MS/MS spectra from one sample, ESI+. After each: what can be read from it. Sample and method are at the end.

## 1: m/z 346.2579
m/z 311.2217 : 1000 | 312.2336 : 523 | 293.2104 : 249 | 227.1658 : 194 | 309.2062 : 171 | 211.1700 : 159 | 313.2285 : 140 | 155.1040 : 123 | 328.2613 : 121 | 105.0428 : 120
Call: Ion formula probably C18H36NO5+. Elutes at 227 s.
Annotated peaks: 211.1700 C13H23O2+ | 293.2104 C18H29O3+ | 311.2217 C18H31O4+

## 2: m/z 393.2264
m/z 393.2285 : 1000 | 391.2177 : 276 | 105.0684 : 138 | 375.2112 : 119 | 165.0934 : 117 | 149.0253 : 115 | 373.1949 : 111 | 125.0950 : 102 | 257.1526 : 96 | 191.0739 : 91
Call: Formula: undetermined. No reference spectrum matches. Elutes at 228 s.

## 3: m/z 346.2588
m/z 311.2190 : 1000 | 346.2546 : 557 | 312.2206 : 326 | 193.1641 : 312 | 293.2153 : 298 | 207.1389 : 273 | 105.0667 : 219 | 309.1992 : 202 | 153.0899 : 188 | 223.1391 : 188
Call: Composition C18H36NO5+; not identified further. This scan alone may not settle the call. Much of the strong signal is not assigned to this ion. Elutes at 228 s.

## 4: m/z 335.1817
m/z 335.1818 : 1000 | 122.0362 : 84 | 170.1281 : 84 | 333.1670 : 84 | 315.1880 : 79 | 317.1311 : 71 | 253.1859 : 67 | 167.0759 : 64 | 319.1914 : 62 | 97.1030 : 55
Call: Ion formula probably C17H28NaO5+. This scan alone may not settle the call. Elutes at 228 s.

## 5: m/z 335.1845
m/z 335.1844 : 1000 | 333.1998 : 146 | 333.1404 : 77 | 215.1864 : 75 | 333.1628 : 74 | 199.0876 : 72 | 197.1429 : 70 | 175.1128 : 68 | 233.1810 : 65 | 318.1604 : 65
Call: Ion formula probably C17H28NaO5+. This scan alone may not settle the call. Elutes at 229 s.

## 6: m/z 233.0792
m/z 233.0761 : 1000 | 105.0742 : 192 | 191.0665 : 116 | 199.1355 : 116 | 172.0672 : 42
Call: Ion formula probably C11H14NaO4+. This scan alone may not settle the call. Elutes at 229 s.

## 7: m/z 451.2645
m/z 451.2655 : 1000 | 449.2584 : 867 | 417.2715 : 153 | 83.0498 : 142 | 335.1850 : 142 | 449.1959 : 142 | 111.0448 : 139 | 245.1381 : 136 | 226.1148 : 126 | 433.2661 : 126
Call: By mass alone: 111.0448 C6H7O2+, 83.0498 C5H7O+. Formula: undetermined. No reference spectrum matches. Elutes at 230 s.

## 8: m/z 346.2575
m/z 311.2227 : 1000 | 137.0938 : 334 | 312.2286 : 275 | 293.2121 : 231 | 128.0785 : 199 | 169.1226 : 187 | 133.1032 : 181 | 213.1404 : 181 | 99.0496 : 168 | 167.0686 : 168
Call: Ion formula probably C18H36NO5+. Much of the strong signal is not assigned to this ion. Elutes at 230 s.

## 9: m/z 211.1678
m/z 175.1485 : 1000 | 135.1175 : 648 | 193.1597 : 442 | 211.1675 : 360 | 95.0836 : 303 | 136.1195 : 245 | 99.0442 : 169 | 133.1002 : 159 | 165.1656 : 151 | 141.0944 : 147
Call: Ion formula probably C13H23O2+. Elutes at 232 s.
Annotated peaks: 99.0442 C5H7O2+ | 133.1002 C10H13+ | 135.1175 C10H15+ | 175.1485 C13H19+ | 193.1597 C13H21O+ | 211.1675 precursor

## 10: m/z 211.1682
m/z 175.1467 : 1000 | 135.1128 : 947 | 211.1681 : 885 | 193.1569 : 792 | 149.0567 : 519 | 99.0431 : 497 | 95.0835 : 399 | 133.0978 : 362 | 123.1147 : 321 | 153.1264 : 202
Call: Composition C13H23O2+; not identified further. This scan alone may not settle the call. Elutes at 233 s.

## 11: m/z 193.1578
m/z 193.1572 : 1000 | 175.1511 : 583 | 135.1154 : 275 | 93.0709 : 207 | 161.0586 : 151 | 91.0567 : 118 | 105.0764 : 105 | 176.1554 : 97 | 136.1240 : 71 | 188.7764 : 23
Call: Composition C13H21O+; not identified further. This scan alone may not settle the call. Elutes at 233 s.

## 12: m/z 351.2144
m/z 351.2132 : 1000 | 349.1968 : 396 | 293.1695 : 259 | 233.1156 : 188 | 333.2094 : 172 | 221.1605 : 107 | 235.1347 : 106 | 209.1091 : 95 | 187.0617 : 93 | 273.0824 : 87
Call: Composition C20H31O5+; not identified further. This scan alone may not settle the call. Elutes at 236 s.

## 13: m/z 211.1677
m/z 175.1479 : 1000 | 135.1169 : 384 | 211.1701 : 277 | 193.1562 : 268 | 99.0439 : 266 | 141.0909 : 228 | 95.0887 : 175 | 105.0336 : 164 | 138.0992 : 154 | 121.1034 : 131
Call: Likely formula C13H22O2 ([M+H]+, ion C13H23O2+). This scan alone may not settle the call. Elutes at 237 s.
Annotated peaks: 99.0439 C5H7O2+ | 135.1169 C10H15+ | 141.0909 C8H13O2+ | 175.1479 C13H19+ | 211.1701 precursor

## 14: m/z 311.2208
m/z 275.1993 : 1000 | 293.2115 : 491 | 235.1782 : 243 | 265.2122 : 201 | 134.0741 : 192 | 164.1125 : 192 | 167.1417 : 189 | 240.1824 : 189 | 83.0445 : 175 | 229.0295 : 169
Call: Likely formula C18H30O4 ([M+H]+, ion C18H31O4+). Elutes at 238 s.

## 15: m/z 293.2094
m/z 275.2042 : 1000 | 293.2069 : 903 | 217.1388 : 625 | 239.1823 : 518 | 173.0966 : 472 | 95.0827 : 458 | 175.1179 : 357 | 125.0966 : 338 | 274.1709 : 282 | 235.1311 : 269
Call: By mass alone: 125.0966 C8H13O+. Formula: undetermined. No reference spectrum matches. Elutes at 239 s.

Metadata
Organism or sample type: Homo sapiens
MS platform: maXis
Preparation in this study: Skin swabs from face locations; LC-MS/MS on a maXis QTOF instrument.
Treatment: Colgate facial cleanser
Material: facial skin swab
Time: day 1, 24 hours after first use
Dataset: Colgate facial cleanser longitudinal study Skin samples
